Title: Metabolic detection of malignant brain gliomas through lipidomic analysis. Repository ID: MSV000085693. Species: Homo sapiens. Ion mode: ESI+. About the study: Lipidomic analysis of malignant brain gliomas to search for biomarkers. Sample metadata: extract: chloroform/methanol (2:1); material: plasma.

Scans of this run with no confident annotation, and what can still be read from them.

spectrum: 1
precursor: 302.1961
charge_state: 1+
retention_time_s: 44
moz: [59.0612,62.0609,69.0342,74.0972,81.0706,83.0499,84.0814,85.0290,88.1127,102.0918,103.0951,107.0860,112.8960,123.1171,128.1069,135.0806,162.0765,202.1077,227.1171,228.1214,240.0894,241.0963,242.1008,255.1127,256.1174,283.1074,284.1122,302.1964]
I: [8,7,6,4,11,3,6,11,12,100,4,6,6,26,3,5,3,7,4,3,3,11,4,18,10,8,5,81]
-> Ion formula probably C15H28NO5+. (p = 0.50).
Assigned peaks: 302.1964 C15H28NO5+ precursor; 202.1077 C9H16NO4+; 135.0806 C9H11O+; 123.1171 C9H15+; 107.0860 C8H11+; 102.0918 C5H12NO+; 88.1127 C5H14N+; 85.0290 C4H5O2+; 84.0814 C5H10N+; 81.0706 C6H9+; 74.0972 C4H12N+; 69.0342 C4H5O+; 62.0609 C2H8NO+
Ranked candidates for C15H27NO5 [M+H]+: 0.10 CC1(C)CC(OC(=O)CCC(=O)O)CC(C)(C)N1CCO; 0.90 something else

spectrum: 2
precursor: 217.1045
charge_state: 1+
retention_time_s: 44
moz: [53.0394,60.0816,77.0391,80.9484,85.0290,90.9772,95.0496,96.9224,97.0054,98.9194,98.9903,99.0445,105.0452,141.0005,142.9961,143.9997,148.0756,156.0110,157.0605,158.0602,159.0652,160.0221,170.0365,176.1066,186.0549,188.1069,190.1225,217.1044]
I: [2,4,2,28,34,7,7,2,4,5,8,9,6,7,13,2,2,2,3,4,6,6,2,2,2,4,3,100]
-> Small ions: 77.0391 C6H5+, 53.0394 C4H5+.

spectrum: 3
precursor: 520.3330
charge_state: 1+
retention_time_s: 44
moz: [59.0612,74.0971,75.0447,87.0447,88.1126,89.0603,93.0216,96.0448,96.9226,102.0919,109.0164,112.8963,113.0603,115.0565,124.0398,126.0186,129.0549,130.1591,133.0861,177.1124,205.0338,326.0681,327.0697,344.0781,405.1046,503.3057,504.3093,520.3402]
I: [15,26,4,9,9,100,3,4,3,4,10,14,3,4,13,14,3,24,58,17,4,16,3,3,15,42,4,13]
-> Ion formula probably C22H50NO12+. Likely class: Organooxygen compounds. (p = 0.83).
Assigned peaks: 520.3402 C22H50NO12+ precursor; 503.3057 C22H47O12+ loss of NH3; 177.1124 C8H17O4+; 133.0861 C6H13O3+; 89.0603 C4H9O2+; 87.0447 C4H7O2+; 75.0447 C3H7O2+

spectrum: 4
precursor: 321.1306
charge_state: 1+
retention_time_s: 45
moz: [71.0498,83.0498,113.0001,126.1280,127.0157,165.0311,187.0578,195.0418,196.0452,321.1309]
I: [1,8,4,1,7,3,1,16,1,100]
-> Ion C15H22NaO6+, likely [M+Na]+ of C15H22O6; structure open. This ion alone may not settle the call. (p = 0.91).
Assigned peaks: 321.1309 C15H22NaO6+ precursor; 187.0578 C6H12NaO5+; 127.0157 C7H4NaO+; 83.0498 C5H7O+; 71.0498 C4H7O+

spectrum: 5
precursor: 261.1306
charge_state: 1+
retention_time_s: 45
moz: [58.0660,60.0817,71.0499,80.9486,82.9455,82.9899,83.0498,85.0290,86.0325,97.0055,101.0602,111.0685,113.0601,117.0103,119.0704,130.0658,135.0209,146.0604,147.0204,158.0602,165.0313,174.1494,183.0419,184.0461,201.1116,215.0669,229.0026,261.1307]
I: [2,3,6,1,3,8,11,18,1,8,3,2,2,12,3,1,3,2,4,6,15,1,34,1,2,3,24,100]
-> Small ions: 119.0704 C5H11O3+, 60.0817 C3H10N+, 58.0660 C3H8N+.

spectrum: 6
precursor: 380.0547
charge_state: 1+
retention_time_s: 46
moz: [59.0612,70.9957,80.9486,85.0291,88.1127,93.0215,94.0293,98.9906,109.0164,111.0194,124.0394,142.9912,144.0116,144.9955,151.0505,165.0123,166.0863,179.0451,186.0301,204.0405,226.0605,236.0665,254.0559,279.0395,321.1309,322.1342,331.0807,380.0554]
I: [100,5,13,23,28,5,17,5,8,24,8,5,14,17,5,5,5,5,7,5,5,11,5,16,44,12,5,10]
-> Small ions: 88.1127 C5H14N+, 85.0291 C4H5O2+, 59.0612 C2H7N2+.

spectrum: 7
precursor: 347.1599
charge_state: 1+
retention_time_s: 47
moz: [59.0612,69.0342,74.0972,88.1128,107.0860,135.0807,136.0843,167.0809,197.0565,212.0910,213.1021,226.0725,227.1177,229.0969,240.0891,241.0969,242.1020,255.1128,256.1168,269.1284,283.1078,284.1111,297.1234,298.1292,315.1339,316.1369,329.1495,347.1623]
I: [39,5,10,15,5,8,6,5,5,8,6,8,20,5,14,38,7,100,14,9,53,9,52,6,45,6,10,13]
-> Ion C18H23N2O5+, likely [M+H]+ of C18H22N2O5; structure open. This scan alone may not settle the call. (p = 0.91).
Assigned peaks: 347.1623 C18H23N2O5+ precursor; 329.1495 C18H21N2O4+ loss of H2O; 315.1339 C17H19N2O4+ loss of CH4O; 297.1234 C17H17N2O3+ loss of CH6O2; 283.1078 C16H15N2O3+ loss of C2H8O2; 269.1284 C16H17N2O2+ loss of C2H6O3; 255.1128 C15H15N2O2+ loss of C3H8O3; 241.0969 C14H13N2O2+; 240.0891 C11H14NO5+; 229.0969 C13H13N2O2+; 227.1177 C14H15N2O+; 226.0725 C10H12NO5+; 213.1021 C13H13N2O+; 212.0910 C10H14NO4+; 197.0565 C8H9N2O4+; 167.0809 C8H11N2O2+; 135.0807 C9H11O+; 107.0860 C8H11+; 88.1128 C5H14N+; 74.0972 C4H12N+; 69.0342 C4H5O+; 59.0612 C2H7N2+

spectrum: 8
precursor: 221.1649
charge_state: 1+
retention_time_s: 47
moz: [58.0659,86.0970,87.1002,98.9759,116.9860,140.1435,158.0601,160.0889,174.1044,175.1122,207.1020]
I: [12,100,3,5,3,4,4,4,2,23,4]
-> Tentatively prilocaine, CCCNC(C)C(=O)Nc1ccccc1C (C13H20N2O, [M+H]+). Likely class: Carboxylic acids and derivatives. (p = 0.65).
Assigned peaks: 175.1122 C12H15O+ loss of CH6N2; 140.1435 C9H18N+ loss of C4H3NO; 86.0970 C5H12N+; 58.0659 C3H8N+
Ranked candidates for C13H20N2O [M+H]+: 0.65 prilocaine, CCCNC(C)C(=O)Nc1ccccc1C; 0.06 2-(diethylamino)-N-(2-methylphenyl)acetamide, CCN(CC)CC(=O)Nc1ccccc1C; 0.04 2-(ethylamino)-2-methyl-N-(2-methylphenyl)propanamide, CCNC(C)(C)C(=O)Nc1ccccc1C; 0.25 something else

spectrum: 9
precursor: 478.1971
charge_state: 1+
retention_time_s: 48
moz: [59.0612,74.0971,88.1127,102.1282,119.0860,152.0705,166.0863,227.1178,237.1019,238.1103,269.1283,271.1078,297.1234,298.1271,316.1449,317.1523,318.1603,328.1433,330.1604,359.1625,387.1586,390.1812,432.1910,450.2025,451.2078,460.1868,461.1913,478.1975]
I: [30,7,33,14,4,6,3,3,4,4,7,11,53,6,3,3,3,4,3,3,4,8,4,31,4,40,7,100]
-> Mass differences fit H2O to 460.1868, CO to 450.2025. Tentative formulas, best first: C26H28N3O6+ (score 0.66, explains 93%). Top candidate: [M+H]+ of C26H27N3O6. If C26H28N3O6+: assigned ions: 460.1868 C26H26N3O5+, 450.2025 C25H28N3O5+, 432.1910 C25H26N3O4+, 390.1812 C23H24N3O3+, 330.1604 C21H20N3O+, 318.1603 C20H20N3O+, 316.1449 C20H18N3O+, 297.1234 C17H17N2O3+, 271.1078 C15H15N2O3+, 269.1283 C16H17N2O2+, 237.1019 C15H13N2O+, 227.1178 C14H15N2O+, 166.0863 C9H12NO2+, 152.0705 C8H10NO2+, 119.0860 C9H11+, 102.1282 C6H16N+, 88.1127 C5H14N+, 74.0971 C4H12N+, 59.0612 C2H7N2+.

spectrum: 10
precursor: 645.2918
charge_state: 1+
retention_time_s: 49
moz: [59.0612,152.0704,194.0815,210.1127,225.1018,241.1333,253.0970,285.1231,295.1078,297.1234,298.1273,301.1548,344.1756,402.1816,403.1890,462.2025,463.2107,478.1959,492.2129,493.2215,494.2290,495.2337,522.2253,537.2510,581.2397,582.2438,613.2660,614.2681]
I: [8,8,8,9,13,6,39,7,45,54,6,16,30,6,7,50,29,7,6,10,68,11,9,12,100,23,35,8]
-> Ion C35H41N4O8+, likely [M+H]+ of C35H40N4O8; structure open. (p = 0.75).
Assigned peaks: 613.2660 C34H37N4O7+ loss of CH4O; 581.2397 C33H33N4O6+ loss of C2H8O2; 494.2290 C27H32N3O6+; 492.2129 C27H30N3O6+; 478.1959 C26H28N3O6+; 462.2025 C26H28N3O5+; 402.1816 C24H24N3O3+; 344.1756 C22H22N3O+; 301.1548 C17H21N2O3+; 297.1234 C17H17N2O3+; 295.1078 C17H15N2O3+; 285.1231 C16H17N2O3+; 253.0970 C15H13N2O2+; 241.1333 C15H17N2O+; 225.1018 C14H13N2O+; 210.1127 C11H16NO3+; 194.0815 C10H12NO3+; 152.0704 C8H10NO2+; 59.0612 C2H7N2+
Ranked candidates for C35H40N4O8 [M+H]+: 0.19 C=CC1=C(C)C(=C(OC)c2[nH]c(C(OC)c3[nH]c(C=C4NC(=O)C(C)=C4C=C)c(C)c3CCC(=O)O)c(CCC(=O)O)c2C)NC1=O; 0.81 something else

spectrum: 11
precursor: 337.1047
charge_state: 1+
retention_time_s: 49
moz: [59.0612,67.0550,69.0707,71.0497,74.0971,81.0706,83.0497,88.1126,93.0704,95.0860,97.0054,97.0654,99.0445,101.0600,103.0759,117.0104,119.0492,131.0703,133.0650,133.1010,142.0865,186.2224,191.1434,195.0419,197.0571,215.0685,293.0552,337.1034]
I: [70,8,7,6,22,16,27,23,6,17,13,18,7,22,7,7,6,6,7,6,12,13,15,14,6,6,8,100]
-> Ion formula probably C18H18NaO5+. The call may need more than this one scan.

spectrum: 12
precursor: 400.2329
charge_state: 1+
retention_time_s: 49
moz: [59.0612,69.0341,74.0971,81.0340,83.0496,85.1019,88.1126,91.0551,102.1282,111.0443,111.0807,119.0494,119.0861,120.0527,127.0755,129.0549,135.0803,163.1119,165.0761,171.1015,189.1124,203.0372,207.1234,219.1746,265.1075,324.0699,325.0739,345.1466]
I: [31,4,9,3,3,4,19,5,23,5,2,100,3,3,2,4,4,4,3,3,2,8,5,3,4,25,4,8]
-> Ion formula probably C20H34NO7+. (p = 0.54).
Assigned peaks: 207.1234 C9H19O5+; 119.0494 C8H7O+; 111.0443 C6H7O2+; 91.0551 C7H7+

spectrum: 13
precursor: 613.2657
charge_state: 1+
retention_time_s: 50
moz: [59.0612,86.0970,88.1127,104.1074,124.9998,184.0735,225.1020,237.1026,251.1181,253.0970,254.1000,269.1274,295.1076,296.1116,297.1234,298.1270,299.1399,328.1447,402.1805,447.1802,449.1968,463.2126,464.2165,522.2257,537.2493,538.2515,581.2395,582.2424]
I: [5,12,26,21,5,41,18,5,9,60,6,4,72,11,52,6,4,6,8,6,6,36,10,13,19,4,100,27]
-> Mass differences fit CH4O to 581.2395. Small ions: 104.1074 C5H14NO+, 88.1127 C5H14N+, 86.0970 C5H12N+. Commonly read as 104.1074 (choline), though other structures fit.

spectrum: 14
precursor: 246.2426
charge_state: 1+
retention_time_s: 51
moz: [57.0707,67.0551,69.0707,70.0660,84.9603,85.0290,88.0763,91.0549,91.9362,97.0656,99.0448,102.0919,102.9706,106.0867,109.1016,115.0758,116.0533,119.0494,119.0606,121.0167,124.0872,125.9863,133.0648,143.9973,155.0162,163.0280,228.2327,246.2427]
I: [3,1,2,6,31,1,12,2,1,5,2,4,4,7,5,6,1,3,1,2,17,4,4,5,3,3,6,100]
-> Ion formula probably C14H32NO2+.

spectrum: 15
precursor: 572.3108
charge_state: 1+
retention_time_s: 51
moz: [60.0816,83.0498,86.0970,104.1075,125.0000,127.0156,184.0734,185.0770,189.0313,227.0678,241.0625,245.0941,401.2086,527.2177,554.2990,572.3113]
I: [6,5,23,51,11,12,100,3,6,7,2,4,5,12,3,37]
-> Small ions: 104.1075 C5H14NO+, 86.0970 C5H12N+, 60.0816 C3H10N+. Commonly read as 104.1075 (choline), though other structures fit.

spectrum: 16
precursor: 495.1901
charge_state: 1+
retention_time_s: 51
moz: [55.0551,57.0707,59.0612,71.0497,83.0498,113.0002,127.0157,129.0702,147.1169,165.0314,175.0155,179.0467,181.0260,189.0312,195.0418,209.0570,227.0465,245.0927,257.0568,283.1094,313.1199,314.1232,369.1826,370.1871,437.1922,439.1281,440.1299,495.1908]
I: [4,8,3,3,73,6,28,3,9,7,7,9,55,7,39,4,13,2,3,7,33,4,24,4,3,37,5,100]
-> Mass differences fit C4H8 to 439.1281. Small ions: 147.1169 C11H15+, 57.0707 C4H9+, 55.0551 C4H7+. Tentative formulas, best first: C21H37O9P2+ (score 0.28, explains 95%).

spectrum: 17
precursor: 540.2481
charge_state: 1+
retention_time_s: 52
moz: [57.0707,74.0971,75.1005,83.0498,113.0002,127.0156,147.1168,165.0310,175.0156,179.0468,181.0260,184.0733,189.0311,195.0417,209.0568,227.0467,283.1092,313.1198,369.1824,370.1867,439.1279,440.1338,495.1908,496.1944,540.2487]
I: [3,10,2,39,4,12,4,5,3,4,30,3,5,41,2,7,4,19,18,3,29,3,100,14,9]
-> Mass differences fit C2H7N to 495.1908. Small ions: 74.0971 C4H12N+.

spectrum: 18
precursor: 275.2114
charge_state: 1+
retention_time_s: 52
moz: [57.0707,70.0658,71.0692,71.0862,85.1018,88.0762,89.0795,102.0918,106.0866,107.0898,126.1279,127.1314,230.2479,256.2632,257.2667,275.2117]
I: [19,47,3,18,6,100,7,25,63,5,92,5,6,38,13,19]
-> [M+H]+ of C17H26N2O; a weak lead is Ropivacaine, CCCN1CCCCC1C(=O)Nc1c(C)cccc1C or something close to it. (p = 0.59).
Assigned peaks: 275.2117 C17H27N2O+ precursor; 126.1279 C8H16N+; 102.0918 C5H12NO+; 88.0762 C4H10NO+; 85.1018 C6H13+; 71.0862 C5H11+; 70.0658 C4H8N+; 57.0707 C4H9+
Ranked candidates for C17H26N2O [M+H]+: 0.44 Ropivacaine, CCCN1CCCCC1C(=O)Nc1c(C)cccc1C; 0.56 something else

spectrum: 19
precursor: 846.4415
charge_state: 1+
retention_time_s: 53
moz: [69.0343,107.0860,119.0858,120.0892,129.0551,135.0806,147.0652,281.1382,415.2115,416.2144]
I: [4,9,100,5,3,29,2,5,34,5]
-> Small ions: 119.0858 C9H11+, 107.0860 C8H11+.
